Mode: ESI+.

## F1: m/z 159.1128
131.118 100 C6H15N2O+ loss of CO
159.113 24 C7H15N2O2+ precursor
88.076 16 C4H10NO+ loss of C3H5NO
70.065 9 C4H8N+ loss of C3H7NO2
98.060 4 C5H8NO+ loss of C2H7NO
84.081 4
113.107 4
ID: Likely 4-(2-hydroxyethyl)piperazine-1-carbaldehyde, O=CN1CCN(CCO)CC1 (C7H14N2O2, [M+H]+). Likely class: Diazinanes. Retention 467 s. Energy setting: 35.
Candidates for C7H14N2O2 [M+H]+, with the chance of each: 4-(2-hydroxyethyl)piperazine-1-carbaldehyde, O=CN1CCN(CCO)CC1, p=0.74 | 1-(2-hydroxyethyl)-3-methylpiperazin-2-one, CC1NCCN(CCO)C1=O, p=0.03 | something else, p=0.23

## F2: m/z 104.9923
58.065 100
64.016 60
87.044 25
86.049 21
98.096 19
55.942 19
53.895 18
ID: No formula scored well. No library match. Retention 467 s. Energy setting: 35.

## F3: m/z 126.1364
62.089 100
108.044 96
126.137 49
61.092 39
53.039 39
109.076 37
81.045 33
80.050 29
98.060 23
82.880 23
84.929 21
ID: No formula scored well. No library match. Retention 467 s. Energy setting: 35.

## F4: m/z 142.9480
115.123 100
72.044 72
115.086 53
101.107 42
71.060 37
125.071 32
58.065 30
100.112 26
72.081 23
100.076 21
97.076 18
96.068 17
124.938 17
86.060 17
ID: Losses from the precursor: H2O to 124.938. No formula scored well. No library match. Retention 468 s. Energy setting: 35.

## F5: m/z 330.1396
97.028 100 C5H5O2+
85.028 85 C4H5O2+
163.060 71 C6H11O5+
145.050 71 C6H9O4+
73.028 61 C3H5O2+
91.039 60 C3H7O3+
61.028 51 C2H5O2+
127.039 48 C6H7O3+
241.071 43 C11H13O6+ loss of H11NO4
115.039 41 C5H7O3+
133.050 36 C5H9O4+
69.033 20 C4H5O+
259.082 19 C11H15O7+ loss of H9NO3
295.103 18 C11H19O9+ loss of H2O + NH3
ID: [M+NH4]+ of C11H20O10; a weak lead is Glcp-(1<->1)-Xylp, OCC1OC(OC2OCC(O)C(O)C2O)C(O)C(O)C1O or something close to it. Likely class: Organooxygen compounds. Retention 470 s. Energy setting: 35.
Candidates for C11H20O10 [M+NH4]+, with the chance of each: Vicianose, OC1COC(OCC2OC(O)C(O)C(O)C2O)C(O)C1O, p=0.14 | Glcp-(1<->1)-Xylp, OCC1OC(OC2OCC(O)C(O)C2O)C(O)C(O)C1O, p=0.07 | Galactose-beta-1,4-xylose, OCC1OC(OC2COC(O)C(O)C2O)C(O)C(O)C1O, p=0.07 | sambubiose, OCC1OC(O)C(OC2OCC(O)C(O)C2O)C(O)C1O, p=0.04 | beta-Gal-(1->3)-Ara, OCC1OC(OC2C(O)COC(O)C2O)C(O)C(O)C1O, p=0.04 | something else, p=0.64

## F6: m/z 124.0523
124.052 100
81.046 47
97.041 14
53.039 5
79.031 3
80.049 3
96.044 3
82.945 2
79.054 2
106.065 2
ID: Losses from the precursor: HCN to 97.041, HNCO to 81.046. Low-mass fragments fit 96.044 C5H6NO+, 80.049 C5H6N+, 53.039 C4H5+. No formula scored well. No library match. Retention 470 s. Energy setting: 35.

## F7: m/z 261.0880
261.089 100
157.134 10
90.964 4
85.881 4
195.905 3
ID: The ion is C8H18N2NaO4S+. This ion alone may not settle the call. Retention 470 s. Energy setting: 35.

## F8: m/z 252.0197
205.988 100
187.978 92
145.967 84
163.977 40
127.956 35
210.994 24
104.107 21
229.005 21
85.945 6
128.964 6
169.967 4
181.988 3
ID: Likely inorganic or metal-containing ion. Retention 471 s. Energy setting: 35.

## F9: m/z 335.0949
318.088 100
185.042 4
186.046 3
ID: The ion is C11H20NaO10+. This ion alone may not settle the call. Much of the strong signal is not assigned to this ion. Retention 471 s. Energy setting: 35.

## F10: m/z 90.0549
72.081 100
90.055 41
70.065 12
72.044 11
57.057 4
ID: The ion is C3H8NO2+. Retention 471 s. Energy setting: 35.

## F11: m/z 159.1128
131.118 100 C6H15N2O+ loss of CO
159.113 25 C7H15N2O2+ precursor
88.076 15 C4H10NO+ loss of C3H5NO
70.065 10 C4H8N+ loss of C3H7NO2
98.060 5 C5H8NO+ loss of C2H7NO
113.107 4 C6H13N2+ loss of CH2O2
84.081 3
ID: Likely 4-(2-hydroxyethyl)piperazine-1-carbaldehyde, O=CN1CCN(CCO)CC1 (C7H14N2O2, [M+H]+). Likely class: Diazinanes. Retention 472 s. Energy setting: 35.
Candidates for C7H14N2O2 [M+H]+, with the chance of each: 4-(2-hydroxyethyl)piperazine-1-carbaldehyde, O=CN1CCN(CCO)CC1, p=0.74 | 1-(2-hydroxyethyl)-3-methylpiperazin-2-one, CC1NCCN(CCO)C1=O, p=0.03 | something else, p=0.23

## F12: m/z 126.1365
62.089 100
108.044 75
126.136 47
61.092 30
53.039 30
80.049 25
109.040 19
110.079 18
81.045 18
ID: No formula scored well. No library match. Retention 472 s. Energy setting: 35.

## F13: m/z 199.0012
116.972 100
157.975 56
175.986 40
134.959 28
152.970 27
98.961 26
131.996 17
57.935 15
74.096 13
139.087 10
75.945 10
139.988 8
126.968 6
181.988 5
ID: Likely inorganic or metal-containing ion. Retention 472 s. Energy setting: 35.

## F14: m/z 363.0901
363.090 100 C12H20NaO11+ precursor
201.037 14 C6H10NaO6+
185.042 8 C6H10NaO5+
345.079 4 C12H18NaO10+ loss of H2O
243.048 1 C8H12NaO7+
273.058 1 C9H14NaO8+ loss of C3H6O3
ID: C12H20NaO11+; most likely C12H20O11 as [M+Na]+. No structure assigned. This scan alone may not settle the call. Retention 473 s. Energy setting: 35.
Candidates for C12H20O11 [M+Na]+, with the chance of each: lactobiono-1,5-lactone, O=C1OC(CO)C(OC2OC(CO)C(O)C(O)C2O)C(O)C1O, p=0.28 | CC1OC(O)(OC2C(=O)OC(C(O)CO)C2O)C(O)C(O)C1O, p=0.03 | something else, p=0.69

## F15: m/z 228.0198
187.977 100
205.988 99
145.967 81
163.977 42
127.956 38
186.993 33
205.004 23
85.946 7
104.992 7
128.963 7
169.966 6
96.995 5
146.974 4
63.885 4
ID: Likely inorganic or metal-containing ion. Retention 475 s. Energy setting: 35.

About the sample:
Species: Homo sapiens
Mass spectrometer: Thermo Orbitrap Fusion Lumos Tribrid
Method: HILIC positive mode
Clinical group: leukemia
Material: pre-infusion CD19 CAR-T cells
This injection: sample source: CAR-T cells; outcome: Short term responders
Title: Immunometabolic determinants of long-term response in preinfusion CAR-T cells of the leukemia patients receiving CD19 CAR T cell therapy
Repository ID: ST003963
